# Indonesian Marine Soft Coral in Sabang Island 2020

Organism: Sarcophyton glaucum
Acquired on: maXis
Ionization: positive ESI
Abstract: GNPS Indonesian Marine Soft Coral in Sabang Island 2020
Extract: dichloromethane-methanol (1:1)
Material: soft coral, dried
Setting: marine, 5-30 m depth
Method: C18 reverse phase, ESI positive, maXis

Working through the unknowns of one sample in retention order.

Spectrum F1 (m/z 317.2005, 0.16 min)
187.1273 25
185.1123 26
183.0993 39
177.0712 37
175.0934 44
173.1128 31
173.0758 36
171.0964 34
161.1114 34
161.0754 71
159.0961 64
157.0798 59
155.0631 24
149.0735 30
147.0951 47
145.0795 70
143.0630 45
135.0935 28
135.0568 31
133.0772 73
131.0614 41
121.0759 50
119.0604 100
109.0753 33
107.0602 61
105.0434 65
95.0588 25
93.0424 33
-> By mass alone: 119.0604 C7H7N2+, 107.0602 C6H7N2+.

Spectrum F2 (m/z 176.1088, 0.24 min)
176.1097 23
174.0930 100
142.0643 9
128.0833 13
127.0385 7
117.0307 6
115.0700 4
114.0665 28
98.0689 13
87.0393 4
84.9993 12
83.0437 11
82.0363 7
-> Unassigned.

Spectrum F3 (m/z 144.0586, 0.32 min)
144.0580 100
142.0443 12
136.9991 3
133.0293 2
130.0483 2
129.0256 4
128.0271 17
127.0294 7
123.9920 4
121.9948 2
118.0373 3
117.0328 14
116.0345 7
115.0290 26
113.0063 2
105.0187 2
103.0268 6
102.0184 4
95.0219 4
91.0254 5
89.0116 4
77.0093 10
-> Not annotated.

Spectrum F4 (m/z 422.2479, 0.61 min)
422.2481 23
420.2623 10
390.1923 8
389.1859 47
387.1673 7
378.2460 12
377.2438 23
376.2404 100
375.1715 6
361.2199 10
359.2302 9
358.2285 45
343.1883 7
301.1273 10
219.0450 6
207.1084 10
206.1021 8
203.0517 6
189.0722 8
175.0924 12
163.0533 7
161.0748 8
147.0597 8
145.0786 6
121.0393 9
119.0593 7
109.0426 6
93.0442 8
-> Precursor loses CH2O2 to 376.2404. By mass alone: 93.0442 C5H5N2+.

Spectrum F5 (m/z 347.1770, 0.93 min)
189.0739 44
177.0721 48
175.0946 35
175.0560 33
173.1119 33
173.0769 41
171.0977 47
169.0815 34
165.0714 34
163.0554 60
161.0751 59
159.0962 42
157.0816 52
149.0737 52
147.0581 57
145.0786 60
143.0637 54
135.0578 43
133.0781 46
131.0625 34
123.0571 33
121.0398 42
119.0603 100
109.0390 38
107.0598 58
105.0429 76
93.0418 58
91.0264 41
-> By mass alone: 119.0603 C7H7N2+, 107.0598 C6H7N2+.

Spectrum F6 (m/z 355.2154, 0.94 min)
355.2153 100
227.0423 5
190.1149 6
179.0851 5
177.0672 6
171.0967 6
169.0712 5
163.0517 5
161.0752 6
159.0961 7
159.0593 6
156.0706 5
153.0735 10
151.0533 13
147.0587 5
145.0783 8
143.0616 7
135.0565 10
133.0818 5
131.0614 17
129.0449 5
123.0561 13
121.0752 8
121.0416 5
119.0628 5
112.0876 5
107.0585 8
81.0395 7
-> By mass alone: 129.0449 C8H5N2+.

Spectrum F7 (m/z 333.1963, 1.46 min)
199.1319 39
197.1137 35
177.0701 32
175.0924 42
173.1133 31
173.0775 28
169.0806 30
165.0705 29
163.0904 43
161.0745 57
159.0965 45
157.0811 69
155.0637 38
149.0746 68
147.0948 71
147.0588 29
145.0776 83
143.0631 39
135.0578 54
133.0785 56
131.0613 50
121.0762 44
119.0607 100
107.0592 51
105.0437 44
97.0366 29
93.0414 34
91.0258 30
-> By mass alone: 119.0607 C7H7N2+.

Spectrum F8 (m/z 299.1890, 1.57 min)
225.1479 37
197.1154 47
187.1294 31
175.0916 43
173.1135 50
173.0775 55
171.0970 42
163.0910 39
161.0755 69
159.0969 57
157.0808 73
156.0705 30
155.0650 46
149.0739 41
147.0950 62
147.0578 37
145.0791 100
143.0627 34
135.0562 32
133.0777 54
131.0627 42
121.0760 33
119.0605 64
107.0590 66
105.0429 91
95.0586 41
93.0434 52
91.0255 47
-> Unknown.

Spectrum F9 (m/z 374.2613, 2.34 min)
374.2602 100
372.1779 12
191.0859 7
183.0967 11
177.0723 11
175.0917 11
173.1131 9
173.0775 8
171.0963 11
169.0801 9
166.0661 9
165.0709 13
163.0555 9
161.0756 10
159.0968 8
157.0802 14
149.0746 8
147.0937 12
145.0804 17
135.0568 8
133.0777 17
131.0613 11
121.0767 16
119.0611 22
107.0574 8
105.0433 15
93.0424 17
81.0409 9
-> Unassigned.

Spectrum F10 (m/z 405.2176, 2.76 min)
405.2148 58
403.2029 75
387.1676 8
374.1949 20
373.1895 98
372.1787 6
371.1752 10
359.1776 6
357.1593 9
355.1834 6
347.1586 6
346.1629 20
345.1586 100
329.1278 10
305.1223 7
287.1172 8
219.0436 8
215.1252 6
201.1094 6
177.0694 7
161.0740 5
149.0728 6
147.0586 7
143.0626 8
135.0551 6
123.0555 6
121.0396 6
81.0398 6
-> Precursor loses CH4O to 373.1895. By mass alone: 123.0555 C6H7N2O+.

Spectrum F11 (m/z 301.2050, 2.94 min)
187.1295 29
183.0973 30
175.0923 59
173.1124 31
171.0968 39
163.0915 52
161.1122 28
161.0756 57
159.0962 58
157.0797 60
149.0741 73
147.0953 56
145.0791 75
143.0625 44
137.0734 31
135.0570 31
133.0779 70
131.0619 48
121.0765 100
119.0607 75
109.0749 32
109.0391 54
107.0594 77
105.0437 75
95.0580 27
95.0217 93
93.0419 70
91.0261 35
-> No confident match or formula.

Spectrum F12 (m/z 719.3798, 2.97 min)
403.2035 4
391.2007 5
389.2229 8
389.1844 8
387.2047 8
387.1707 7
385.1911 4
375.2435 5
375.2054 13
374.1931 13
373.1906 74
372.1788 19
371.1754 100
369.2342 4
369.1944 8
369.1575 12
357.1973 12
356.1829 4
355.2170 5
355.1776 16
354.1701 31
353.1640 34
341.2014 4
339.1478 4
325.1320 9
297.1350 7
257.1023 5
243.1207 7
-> Candidate ion formulas, none certain: C34H59N2O12S+, score 0.24.

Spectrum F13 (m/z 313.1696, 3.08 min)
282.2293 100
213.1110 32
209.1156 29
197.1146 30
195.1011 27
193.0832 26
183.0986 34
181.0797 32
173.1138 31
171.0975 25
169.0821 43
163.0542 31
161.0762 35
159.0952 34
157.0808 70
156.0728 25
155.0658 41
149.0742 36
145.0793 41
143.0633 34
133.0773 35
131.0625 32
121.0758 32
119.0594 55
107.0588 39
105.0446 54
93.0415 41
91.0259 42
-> By mass alone: 105.0446 C6H5N2+.

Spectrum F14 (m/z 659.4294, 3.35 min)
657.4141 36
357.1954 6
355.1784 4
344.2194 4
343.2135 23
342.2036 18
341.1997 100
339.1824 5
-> Ion formula probably C40H60NaO6+. Some main peaks are unassigned, so the spectrum may be mixed.

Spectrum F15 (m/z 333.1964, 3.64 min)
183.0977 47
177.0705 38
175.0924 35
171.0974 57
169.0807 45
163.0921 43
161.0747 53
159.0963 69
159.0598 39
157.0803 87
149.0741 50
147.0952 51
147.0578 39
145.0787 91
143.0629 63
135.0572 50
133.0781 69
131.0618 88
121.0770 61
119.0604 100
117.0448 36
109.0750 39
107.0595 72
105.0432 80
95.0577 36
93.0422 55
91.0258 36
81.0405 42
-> By mass alone: 119.0604 C7H7N2+, 117.0448 C7H5N2+.

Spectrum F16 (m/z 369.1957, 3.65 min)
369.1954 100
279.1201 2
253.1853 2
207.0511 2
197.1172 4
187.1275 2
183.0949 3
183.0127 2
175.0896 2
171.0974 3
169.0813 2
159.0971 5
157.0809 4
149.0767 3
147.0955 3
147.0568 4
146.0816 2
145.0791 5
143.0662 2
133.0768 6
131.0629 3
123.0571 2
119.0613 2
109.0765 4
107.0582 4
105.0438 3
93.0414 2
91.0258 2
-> By mass alone: 109.0765 C6H9N2+.

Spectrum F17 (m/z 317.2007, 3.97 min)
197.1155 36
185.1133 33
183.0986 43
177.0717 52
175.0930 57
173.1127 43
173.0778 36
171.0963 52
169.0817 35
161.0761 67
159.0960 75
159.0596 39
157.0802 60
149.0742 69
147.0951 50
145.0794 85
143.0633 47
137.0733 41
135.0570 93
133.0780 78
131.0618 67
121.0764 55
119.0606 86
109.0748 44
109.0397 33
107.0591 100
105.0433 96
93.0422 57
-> By mass alone: 119.0606 C7H7N2+, 109.0397 C5H5N2O+.

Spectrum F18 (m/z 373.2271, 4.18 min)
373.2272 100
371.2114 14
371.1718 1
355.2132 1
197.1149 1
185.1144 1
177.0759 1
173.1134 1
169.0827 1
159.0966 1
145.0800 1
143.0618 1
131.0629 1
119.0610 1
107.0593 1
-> Candidate ion formulas, none certain: C25H29N2O+, score 0.21.

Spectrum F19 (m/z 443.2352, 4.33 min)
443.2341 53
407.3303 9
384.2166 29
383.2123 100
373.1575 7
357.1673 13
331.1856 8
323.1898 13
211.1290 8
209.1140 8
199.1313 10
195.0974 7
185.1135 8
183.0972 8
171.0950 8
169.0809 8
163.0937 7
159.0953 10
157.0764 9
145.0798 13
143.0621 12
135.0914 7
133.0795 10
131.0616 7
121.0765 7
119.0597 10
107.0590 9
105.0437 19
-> Precursor loses C2H4O2 to 383.2123. By mass alone: 135.0914 C8H11N2+.
